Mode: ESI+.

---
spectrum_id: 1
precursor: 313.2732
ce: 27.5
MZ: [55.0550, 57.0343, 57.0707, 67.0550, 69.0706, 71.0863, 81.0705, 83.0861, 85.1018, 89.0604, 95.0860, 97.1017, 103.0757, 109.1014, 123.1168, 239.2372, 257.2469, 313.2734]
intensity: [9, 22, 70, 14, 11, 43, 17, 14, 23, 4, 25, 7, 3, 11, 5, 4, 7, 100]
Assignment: Likely the lipid MG 16:0 (C19H38O4, [M+H-H2O]+).
Annotated peaks: 55.0550 C4H7+; 57.0343 C3H5O+; 57.0707 C4H9+; 67.0550 C5H7+; 69.0706 C5H9+; 71.0863 C5H11+; 81.0705 C6H9+; 83.0861 C6H11+; 85.1018 C6H13+; 95.0860 C7H11+; 97.1017 C7H13+; 103.0757 C5H11O2+; 109.1014 C8H13+; 123.1168 C9H15+; 239.2372 C16H31O+; 257.2469 C16H33O2+; 313.2734 precursor

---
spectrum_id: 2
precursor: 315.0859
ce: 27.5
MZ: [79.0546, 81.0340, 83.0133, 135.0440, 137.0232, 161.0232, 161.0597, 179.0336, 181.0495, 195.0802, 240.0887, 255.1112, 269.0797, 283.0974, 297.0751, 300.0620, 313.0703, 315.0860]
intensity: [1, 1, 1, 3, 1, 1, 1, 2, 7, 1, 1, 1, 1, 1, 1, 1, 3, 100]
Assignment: Tentatively Cc1c(O)c(C)c2oc(-c3ccc(O)c(O)c3)cc(=O)c2c1O (C17H14O6, [M+H]+). Likely class: Flavonoids.
Annotated peaks: 79.0546 C6H7+; 81.0340 C5H5O+; 83.0133 C4H3O2+; 135.0440 C8H7O2+; 137.0232 C7H5O3+; 161.0232 C9H5O3+; 161.0597 C10H9O2+; 179.0336 C9H7O4+; 181.0495 C9H9O4+; 195.0802 C14H11O+; 297.0751 C17H13O5+; 315.0860 precursor
Ranked candidates for C17H14O6 [M+H]+: Cc1c(O)c(C)c2oc(-c3ccc(O)c(O)c3)cc(=O)c2c1O, p=0.64; none of these, p=0.36

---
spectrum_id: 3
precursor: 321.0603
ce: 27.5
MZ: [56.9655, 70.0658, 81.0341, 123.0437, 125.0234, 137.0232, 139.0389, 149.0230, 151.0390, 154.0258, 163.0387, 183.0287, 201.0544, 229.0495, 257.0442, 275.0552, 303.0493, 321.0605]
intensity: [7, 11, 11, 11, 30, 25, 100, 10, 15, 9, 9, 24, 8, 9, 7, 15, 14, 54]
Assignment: Losses from the precursor: H2O to 303.0493, CH2O2 to 275.0552. Fragments with one fitting formula: 149.0230 C8H5O3+, 139.0389 C7H7O3+, 125.0234 C6H5O3+, 123.0437 C7H7O2+.

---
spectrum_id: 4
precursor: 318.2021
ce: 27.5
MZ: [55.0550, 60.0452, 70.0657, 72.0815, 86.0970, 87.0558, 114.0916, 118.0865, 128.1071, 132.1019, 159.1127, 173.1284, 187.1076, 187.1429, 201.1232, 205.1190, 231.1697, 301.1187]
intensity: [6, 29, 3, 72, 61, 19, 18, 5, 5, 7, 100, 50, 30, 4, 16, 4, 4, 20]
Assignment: [M+H]+ of C14H27N3O5; a weak lead is Ser-Val-Leu, CC(C)CC(NC(=O)C(NC(=O)C(N)CO)C(C)C)C(=O)O or something close to it. Likely class: Carboxylic acids and derivatives.
Annotated peaks: 55.0550 C4H7+; 60.0452 C2H6NO+; 72.0815 C4H10N+; 86.0970 C5H12N+; 87.0558 C3H7N2O+; 114.0916 C6H12NO+; 118.0865 C5H12NO2+; 128.1071 C7H14NO+; 132.1019 C6H14NO2+; 159.1127 C7H15N2O2+; 173.1284 C8H17N2O2+; 187.1076 C8H15N2O3+; 201.1232 C9H17N2O3+; 205.1190 C8H17N2O4+
Ranked candidates for C14H27N3O5 [M+H]+: Ser-Val-Ile, CCC(C)C(NC(=O)C(NC(=O)C(N)CO)C(C)C)C(=O)O, p=0.20; Ser-Val-Leu, CC(C)CC(NC(=O)C(NC(=O)C(N)CO)C(C)C)C(=O)O, p=0.15; Ser-Leu-Val, CC(C)CC(NC(=O)C(N)CO)C(=O)NC(C(=O)O)C(C)C, p=0.07; none of these, p=0.58

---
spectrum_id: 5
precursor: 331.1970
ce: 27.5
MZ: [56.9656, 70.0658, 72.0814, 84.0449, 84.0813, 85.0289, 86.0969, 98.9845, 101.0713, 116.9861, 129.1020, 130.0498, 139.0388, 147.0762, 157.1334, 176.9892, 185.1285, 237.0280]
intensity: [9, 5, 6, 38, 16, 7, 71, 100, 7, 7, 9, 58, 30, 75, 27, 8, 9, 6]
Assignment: C14H27N4O5+; most likely C14H26N4O5 as [M+H]+. No structure assigned. Likely class: Polypeptides.
Annotated peaks: 70.0658 C4H8N+; 72.0814 C4H10N+; 84.0449 C4H6NO+; 84.0813 C5H10N+; 85.0289 C4H5O2+; 86.0969 C5H12N+; 101.0713 C4H9N2O+; 129.1020 C6H13N2O+; 130.0498 C5H8NO3+; 139.0388 C7H7O3+; 147.0762 C5H11N2O3+; 157.1334 C8H17N2O+; 185.1285 C9H17N2O2+
Ranked candidates for C14H26N4O5 [M+H]+: Ala-Leu-Gln, CC(C)CC(NC(=O)C(C)N)C(=O)NC(CCC(N)=O)C(=O)O, p=0.25; Ala-Ile-Gln, CCC(C)C(NC(=O)C(C)N)C(=O)NC(CCC(N)=O)C(=O)O, p=0.11; none of these, p=0.64

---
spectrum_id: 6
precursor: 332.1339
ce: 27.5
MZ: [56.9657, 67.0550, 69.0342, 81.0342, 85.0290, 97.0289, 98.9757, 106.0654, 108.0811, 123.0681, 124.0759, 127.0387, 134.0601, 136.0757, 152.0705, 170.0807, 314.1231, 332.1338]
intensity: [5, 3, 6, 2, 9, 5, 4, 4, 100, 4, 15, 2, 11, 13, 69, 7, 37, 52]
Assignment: [M+H]+ of C14H21NO8; a weak lead is Pyridoxine + O-Hex, Cc1ncc(COC2OC(CO)C(O)C(O)C2O)c(CO)c1O or something close to it.
Annotated peaks: 69.0342 C4H5O+; 85.0290 C4H5O2+; 97.0289 C5H5O2+; 106.0654 C7H8N+; 108.0811 C7H10N+; 124.0759 C7H10NO+; 134.0601 C8H8NO+; 136.0757 C8H10NO+; 152.0705 C8H10NO2+; 170.0807 C8H12NO3+; 314.1231 C14H20NO7+; 332.1338 precursor
Ranked candidates for C14H21NO8 [M+H]+: Pyridoxine + O-Hex, Cc1ncc(COC2OC(CO)C(O)C(O)C2O)c(CO)c1O, p=0.24; Cc1ncc(COCC2OC(O)C(O)C(O)C2O)c(CO)c1O, p=0.06; Cc1ncc(COC2(CO)OC(CO)C(O)C2O)c(CO)c1O, p=0.04; none of these, p=0.66

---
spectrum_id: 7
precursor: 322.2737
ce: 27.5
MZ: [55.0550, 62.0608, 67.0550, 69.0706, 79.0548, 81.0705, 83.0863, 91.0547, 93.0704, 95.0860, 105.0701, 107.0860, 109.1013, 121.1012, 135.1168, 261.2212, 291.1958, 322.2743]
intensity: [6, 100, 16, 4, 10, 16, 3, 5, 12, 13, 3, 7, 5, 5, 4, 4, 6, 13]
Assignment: A weak lead: NAE 18:3, C20H35NO2, [M+H]+.
Annotated peaks: 55.0550 C4H7+; 62.0608 C2H8NO+; 67.0550 C5H7+; 79.0548 C6H7+; 81.0705 C6H9+; 91.0547 C7H7+; 93.0704 C7H9+; 95.0860 C7H11+; 107.0860 C8H11+; 109.1013 C8H13+; 121.1012 C9H13+; 322.2743 precursor

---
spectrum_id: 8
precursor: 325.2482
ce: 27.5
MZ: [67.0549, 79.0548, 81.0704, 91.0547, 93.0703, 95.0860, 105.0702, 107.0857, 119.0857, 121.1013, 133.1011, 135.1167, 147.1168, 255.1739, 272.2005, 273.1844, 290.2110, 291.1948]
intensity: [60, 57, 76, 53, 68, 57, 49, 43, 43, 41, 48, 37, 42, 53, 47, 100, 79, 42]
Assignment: Ion formula probably C18H33N2O3+.
Annotated peaks: 67.0549 C5H7+; 79.0548 C6H7+; 81.0704 C6H9+; 91.0547 C7H7+; 93.0703 C7H9+; 95.0860 C7H11+; 105.0702 C8H9+; 107.0857 C8H11+; 119.0857 C9H11+; 121.1013 C9H13+; 133.1011 C10H13+; 135.1167 C10H15+; 147.1168 C11H15+; 272.2005 C18H26NO+; 290.2110 C18H28NO2+

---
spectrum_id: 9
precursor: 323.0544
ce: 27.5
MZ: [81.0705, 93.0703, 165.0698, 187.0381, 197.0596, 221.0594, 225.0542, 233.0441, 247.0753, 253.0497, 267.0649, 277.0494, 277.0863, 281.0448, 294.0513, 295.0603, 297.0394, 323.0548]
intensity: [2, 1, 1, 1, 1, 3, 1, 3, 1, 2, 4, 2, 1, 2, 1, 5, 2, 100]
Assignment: C18H11O6+; most likely C18H10O6 as [M+H]+. No structure assigned.
Annotated peaks: 187.0381 C11H7O3+; 221.0594 C15H9O2+; 225.0542 C14H9O3+; 253.0497 C15H9O4+; 267.0649 C16H11O4+; 277.0494 C17H9O4+; 281.0448 C16H9O5+; 295.0603 C17H11O5+; 297.0394 C16H9O6+; 323.0548 precursor
Ranked candidates for C18H10O6 [M+H]+: 1,3,8,11-tetrahydroxytetracene-5,12-dione, O=C1c2cc(O)cc(O)c2C(=O)c2c1cc1cc(O)ccc1c2O, p=0.24; O=C1c2cc3c(cc2C(=O)c2c(O)cc(O)cc21)C1C=COC1O3 (in silico), p=0.04; none of these, p=0.72

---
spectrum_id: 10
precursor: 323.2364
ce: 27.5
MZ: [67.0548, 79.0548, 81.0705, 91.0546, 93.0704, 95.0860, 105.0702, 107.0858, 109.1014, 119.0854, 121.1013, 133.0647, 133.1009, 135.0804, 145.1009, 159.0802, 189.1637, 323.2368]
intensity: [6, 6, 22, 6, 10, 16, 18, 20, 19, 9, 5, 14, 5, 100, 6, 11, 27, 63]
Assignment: Ion formula probably C23H31O+.
Annotated peaks: 67.0548 C5H7+; 79.0548 C6H7+; 81.0705 C6H9+; 91.0546 C7H7+; 93.0704 C7H9+; 95.0860 C7H11+; 105.0702 C8H9+; 107.0858 C8H11+; 109.1014 C8H13+; 119.0854 C9H11+; 121.1013 C9H13+; 133.0647 C9H9O+; 133.1009 C10H13+; 135.0804 C9H11O+; 145.1009 C11H13+; 159.0802 C11H11O+; 189.1637 C14H21+; 323.2368 precursor

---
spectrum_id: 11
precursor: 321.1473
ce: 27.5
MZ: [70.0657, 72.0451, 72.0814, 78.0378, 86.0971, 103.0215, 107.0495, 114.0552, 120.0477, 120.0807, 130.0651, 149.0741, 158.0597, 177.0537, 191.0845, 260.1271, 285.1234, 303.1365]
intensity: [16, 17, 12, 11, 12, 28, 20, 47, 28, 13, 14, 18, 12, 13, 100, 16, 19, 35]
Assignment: Ion formula probably C13H25N2O5S+.
Annotated peaks: 70.0657 C4H8N+; 72.0451 C3H6NO+; 72.0814 C4H10N+; 78.0378 C2H8NS+; 86.0971 C5H12N+; 103.0215 C4H7OS+; 107.0495 C7H7O+; 114.0552 C5H8NO2+; 120.0477 C4H10NOS+; 120.0807 C8H10N+; 130.0651 C9H8N+; 149.0741 C5H13N2OS+; 158.0597 C10H8NO+; 191.0845 C7H15N2O2S+; 303.1365 C13H23N2O4S+

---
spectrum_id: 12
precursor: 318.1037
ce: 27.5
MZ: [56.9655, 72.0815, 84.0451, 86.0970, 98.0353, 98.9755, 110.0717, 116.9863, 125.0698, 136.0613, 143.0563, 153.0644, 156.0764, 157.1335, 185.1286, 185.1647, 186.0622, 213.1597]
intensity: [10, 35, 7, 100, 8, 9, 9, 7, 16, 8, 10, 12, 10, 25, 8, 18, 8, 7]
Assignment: Fragments with one fitting formula: 156.0764 C6H10N3O2+, 136.0613 C5H6N5+, 110.0717 C5H8N3+, 98.0353 C3H4N3O+, 86.0970 C5H12N+.

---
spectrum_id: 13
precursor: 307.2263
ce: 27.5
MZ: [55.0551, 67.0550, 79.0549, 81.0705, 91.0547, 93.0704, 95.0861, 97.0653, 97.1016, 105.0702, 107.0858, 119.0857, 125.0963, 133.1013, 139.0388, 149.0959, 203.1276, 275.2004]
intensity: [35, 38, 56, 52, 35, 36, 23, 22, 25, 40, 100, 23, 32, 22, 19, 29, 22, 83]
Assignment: A weak lead: FA 18:4;O methyl ester, C19H30O3, [M+H]+.
Annotated peaks: 55.0551 C4H7+; 67.0550 C5H7+; 79.0549 C6H7+; 81.0705 C6H9+; 91.0547 C7H7+; 93.0704 C7H9+; 95.0861 C7H11+; 97.0653 C6H9O+; 97.1016 C7H13+; 105.0702 C8H9+; 107.0858 C8H11+; 119.0857 C9H11+; 125.0963 C8H13O+; 133.1013 C10H13+; 139.0388 C7H7O3+; 149.0959 C10H13O+; 275.2004 C18H27O2+

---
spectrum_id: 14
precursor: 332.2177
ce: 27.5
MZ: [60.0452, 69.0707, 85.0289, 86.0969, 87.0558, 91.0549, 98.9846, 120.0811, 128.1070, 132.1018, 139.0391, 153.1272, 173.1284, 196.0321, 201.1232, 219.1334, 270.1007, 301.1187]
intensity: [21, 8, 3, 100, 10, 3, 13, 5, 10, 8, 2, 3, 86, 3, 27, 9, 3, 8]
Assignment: [M+H]+ of C15H29N3O5; a weak lead is Ser-Ile-Leu, CCC(C)C(NC(=O)C(N)CO)C(=O)NC(CC(C)C)C(=O)O or something close to it.
Annotated peaks: 60.0452 C2H6NO+; 69.0707 C5H9+; 86.0969 C5H12N+; 87.0558 C3H7N2O+; 120.0811 C8H10N+; 128.1070 C7H14NO+; 132.1018 C6H14NO2+; 173.1284 C8H17N2O2+; 201.1232 C9H17N2O3+; 219.1334 C9H19N2O4+
Ranked candidates for C15H29N3O5 [M+H]+: Ser-Ile-Ile, CCC(C)C(NC(=O)C(NC(=O)C(N)CO)C(C)CC)C(=O)O, p=0.16; Ser-Ile-Leu, CCC(C)C(NC(=O)C(N)CO)C(=O)NC(CC(C)C)C(=O)O, p=0.10; Ser-Leu-Leu, CC(C)CC(NC(=O)C(CC(C)C)NC(=O)C(N)CO)C(=O)O, p=0.04; Ser-Leu-Ile, CCC(C)C(NC(=O)C(CC(C)C)NC(=O)C(N)CO)C(=O)O, p=0.04; none of these, p=0.66

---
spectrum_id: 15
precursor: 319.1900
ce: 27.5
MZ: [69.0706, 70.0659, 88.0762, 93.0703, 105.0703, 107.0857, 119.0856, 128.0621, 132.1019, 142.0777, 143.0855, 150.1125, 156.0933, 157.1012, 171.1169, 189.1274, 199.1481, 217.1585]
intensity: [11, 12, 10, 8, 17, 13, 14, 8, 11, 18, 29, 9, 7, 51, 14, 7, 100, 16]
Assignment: Fragments with one fitting formula: 171.1169 C13H15+, 157.1012 C12H13+, 143.0855 C11H11+, 132.1019 C6H14NO2+, 119.0856 C9H11+, 107.0857 C8H11+, 105.0703 C8H9+, 93.0703 C7H9+, 88.0762 C4H10NO+.

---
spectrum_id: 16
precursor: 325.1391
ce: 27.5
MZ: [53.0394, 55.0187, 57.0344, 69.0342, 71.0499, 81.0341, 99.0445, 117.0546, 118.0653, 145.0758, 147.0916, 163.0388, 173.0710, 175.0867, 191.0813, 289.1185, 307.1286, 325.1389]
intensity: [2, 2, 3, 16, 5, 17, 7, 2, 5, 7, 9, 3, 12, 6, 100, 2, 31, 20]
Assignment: [M+H]+ of C15H20N2O6, probably Quinoxalinedione + 2Methyl +, Cc1cc2[nH]c(=O)c(=O)n(CC(O)C(O)C(O)CO)c2cc1C. Likely class: Diazanaphthalenes.
Annotated peaks: 69.0342 C4H5O+; 71.0499 C4H7O+; 81.0341 C5H5O+; 99.0445 C5H7O2+; 118.0653 C8H8N+; 145.0758 C9H9N2+; 147.0916 C9H11N2+; 173.0710 C10H9N2O+; 175.0867 C10H11N2O+; 191.0813 C10H11N2O2+ (*n1c(=O)c(=O)[nH]c2cc(C)c(C)cc21); 307.1286 C15H19N2O5+; 325.1389 precursor
Ranked candidates for C15H20N2O6 [M+H]+: Quinoxalinedione + 2Methyl +, Cc1cc2[nH]c(=O)c(=O)n(CC(O)C(O)C(O)CO)c2cc1C, p=0.83; none of these, p=0.17

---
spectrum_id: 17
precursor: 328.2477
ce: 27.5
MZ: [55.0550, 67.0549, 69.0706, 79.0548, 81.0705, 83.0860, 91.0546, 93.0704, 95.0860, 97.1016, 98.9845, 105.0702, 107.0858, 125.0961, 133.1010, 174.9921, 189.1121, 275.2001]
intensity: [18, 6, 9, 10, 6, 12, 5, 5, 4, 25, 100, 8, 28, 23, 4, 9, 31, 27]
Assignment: Composition C18H34NO4+; not identified further.
Annotated peaks: 55.0550 C4H7+; 67.0549 C5H7+; 69.0706 C5H9+; 79.0548 C6H7+; 81.0705 C6H9+; 83.0860 C6H11+; 91.0546 C7H7+; 93.0704 C7H9+; 97.1016 C7H13+; 105.0702 C8H9+; 107.0858 C8H11+; 125.0961 C8H13O+; 189.1121 C9H17O4+; 275.2001 C18H27O2+

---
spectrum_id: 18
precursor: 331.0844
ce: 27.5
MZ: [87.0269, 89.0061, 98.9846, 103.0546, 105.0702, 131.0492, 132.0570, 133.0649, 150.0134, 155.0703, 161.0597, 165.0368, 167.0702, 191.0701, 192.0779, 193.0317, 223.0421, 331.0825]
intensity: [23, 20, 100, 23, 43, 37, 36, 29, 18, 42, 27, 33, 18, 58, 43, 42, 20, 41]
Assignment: Fragments with one fitting formula: 155.0703 C8H11O3+, 105.0702 C8H9+, 103.0546 C8H7+.

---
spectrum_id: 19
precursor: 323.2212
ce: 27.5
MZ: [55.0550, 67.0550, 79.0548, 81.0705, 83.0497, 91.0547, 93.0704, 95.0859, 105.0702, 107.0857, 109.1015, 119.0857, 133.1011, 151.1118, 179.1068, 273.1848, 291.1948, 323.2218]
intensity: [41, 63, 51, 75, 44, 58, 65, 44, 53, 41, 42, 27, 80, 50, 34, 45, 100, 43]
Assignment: A weak lead: FA 18:4;O2 methyl ester, C19H30O4, [M+H]+.
Annotated peaks: 55.0550 C4H7+; 67.0550 C5H7+; 79.0548 C6H7+; 81.0705 C6H9+; 83.0497 C5H7O+; 91.0547 C7H7+; 93.0704 C7H9+; 95.0859 C7H11+; 105.0702 C8H9+; 107.0857 C8H11+; 109.1015 C8H13+; 119.0857 C9H11+; 133.1011 C10H13+; 151.1118 C10H15O+; 179.1068 C11H15O2+; 273.1848 C18H25O2+; 291.1948 C18H27O3+; 323.2218 precursor

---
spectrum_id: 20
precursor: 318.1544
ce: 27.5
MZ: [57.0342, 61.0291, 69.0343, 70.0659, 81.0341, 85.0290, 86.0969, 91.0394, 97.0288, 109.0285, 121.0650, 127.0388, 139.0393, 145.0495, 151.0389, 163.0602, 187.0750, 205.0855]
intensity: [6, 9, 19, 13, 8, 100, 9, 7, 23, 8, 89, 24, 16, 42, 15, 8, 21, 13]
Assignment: [M+NH4]+ of C14H20O7; a weak lead is Salidroside, OCC1OC(OCCc2ccc(O)cc2)C(O)C(O)C1O or something close to it.
Annotated peaks: 57.0342 C3H5O+; 61.0291 C2H5O2+; 69.0343 C4H5O+; 81.0341 C5H5O+; 85.0290 C4H5O2+; 91.0394 C3H7O3+; 97.0288 C5H5O2+; 109.0285 C6H5O2+; 121.0650 C8H9O+; 127.0388 C6H7O3+; 139.0393 C7H7O3+; 145.0495 C6H9O4+; 151.0389 C8H7O3+; 163.0602 C6H11O5+; 187.0750 C12H11O2+; 205.0855 C12H13O3+
Ranked candidates for C14H20O7 [M+NH4]+: Salidroside, OCC1OC(OCCc2ccc(O)cc2)C(O)C(O)C1O, p=0.67; OCCc1ccc(OC2OC(CO)C(O)C(O)C2O)cc1, p=0.09; none of these, p=0.24

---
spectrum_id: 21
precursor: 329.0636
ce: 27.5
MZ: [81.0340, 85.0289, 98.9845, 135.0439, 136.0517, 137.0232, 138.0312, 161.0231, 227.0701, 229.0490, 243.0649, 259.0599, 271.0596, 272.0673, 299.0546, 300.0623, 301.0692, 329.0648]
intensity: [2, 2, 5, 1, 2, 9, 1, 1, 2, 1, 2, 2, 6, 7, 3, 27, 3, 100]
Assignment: Losses from the precursor: CO to 301.0692, CH2O to 299.0546. Fragments with one fitting formula: 85.0289 C4H5O2+, 81.0340 C5H5O+.

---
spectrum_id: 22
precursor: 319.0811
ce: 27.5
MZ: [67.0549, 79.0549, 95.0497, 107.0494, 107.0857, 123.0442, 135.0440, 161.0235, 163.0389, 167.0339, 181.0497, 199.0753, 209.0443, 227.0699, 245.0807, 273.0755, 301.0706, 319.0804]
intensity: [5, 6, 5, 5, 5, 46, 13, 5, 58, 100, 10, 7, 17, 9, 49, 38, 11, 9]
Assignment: Tentatively COc1cc(O)c2c(c1)OC(c1ccc(O)c(O)c1)C(O)C2=O (C16H14O7, [M+H]+).
Annotated peaks: 67.0549 C5H7+; 79.0549 C6H7+; 95.0497 C6H7O+; 107.0494 C7H7O+; 107.0857 C8H11+; 123.0442 C7H7O2+; 135.0440 C8H7O2+; 161.0235 C9H5O3+; 163.0389 C9H7O3+; 167.0339 C8H7O4+; 181.0497 C9H9O4+; 199.0753 C13H11O2+; 209.0443 C10H9O5+; 227.0699 C14H11O3+; 245.0807 C14H13O4+; 273.0755 C15H13O5+; 301.0706 C16H13O6+; 319.0804 precursor
Ranked candidates for C16H14O7 [M+H]+: COc1cc(O)c2c(c1)OC(c1ccc(O)c(O)c1)C(O)C2=O, p=0.56; Cc1c(O)cc2c(c1O)C(=O)C(O)C(c1ccc(O)c(O)c1)O2, p=0.11; Cc1c(O)cc(O)c2c1OC(c1ccc(O)c(O)c1)C(O)C2=O, p=0.05; none of these, p=0.28

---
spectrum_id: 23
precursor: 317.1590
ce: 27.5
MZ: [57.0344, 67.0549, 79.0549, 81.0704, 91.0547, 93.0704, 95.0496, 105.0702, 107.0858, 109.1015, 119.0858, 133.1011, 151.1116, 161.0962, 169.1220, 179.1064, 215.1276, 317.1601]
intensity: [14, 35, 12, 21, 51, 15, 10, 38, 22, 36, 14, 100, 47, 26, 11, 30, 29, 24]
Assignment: C15H25O7+; most likely C15H24O7 as [M+H]+. No structure assigned.
Annotated peaks: 57.0344 C3H5O+; 67.0549 C5H7+; 79.0549 C6H7+; 81.0704 C6H9+; 91.0547 C7H7+; 93.0704 C7H9+; 95.0496 C6H7O+; 105.0702 C8H9+; 107.0858 C8H11+; 109.1015 C8H13+; 119.0858 C9H11+; 133.1011 C10H13+; 151.1116 C10H15O+; 161.0962 C11H13O+; 169.1220 C10H17O2+; 179.1064 C11H15O2+; 215.1276 C11H19O4+; 317.1601 precursor

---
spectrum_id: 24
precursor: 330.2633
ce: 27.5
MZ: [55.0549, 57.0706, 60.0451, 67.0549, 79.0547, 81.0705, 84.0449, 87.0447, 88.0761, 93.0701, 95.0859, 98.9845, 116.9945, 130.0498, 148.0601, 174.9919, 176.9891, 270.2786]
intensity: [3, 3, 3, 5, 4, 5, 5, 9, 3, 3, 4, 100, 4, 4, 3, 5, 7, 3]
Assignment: C18H36NO4+; most likely C18H32O4 as [M+NH4]+. No structure assigned. Some main peaks are unassigned, so the spectrum may be mixed.

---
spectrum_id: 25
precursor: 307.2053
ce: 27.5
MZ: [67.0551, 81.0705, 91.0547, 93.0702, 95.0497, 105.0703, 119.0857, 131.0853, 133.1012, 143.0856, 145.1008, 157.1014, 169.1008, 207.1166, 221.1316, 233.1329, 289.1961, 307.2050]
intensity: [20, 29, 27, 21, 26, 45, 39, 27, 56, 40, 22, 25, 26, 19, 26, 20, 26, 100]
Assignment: Ion formula probably C22H27O+.
Annotated peaks: 67.0551 C5H7+; 81.0705 C6H9+; 91.0547 C7H7+; 93.0702 C7H9+; 95.0497 C6H7O+; 105.0703 C8H9+; 119.0857 C9H11+; 131.0853 C10H11+; 133.1012 C10H13+; 143.0856 C11H11+; 145.1008 C11H13+; 157.1014 C12H13+; 169.1008 C13H13+; 207.1166 C16H15+; 221.1316 C17H17+; 233.1329 C18H17+; 289.1961 C22H25+; 307.2050 precursor

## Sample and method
Species named by the depositors: Cyperus rotundus
Acquired on: Q Exactive
Study: Reference metabolome of Cyperus rotundus, several tissues, redundant spectra removed
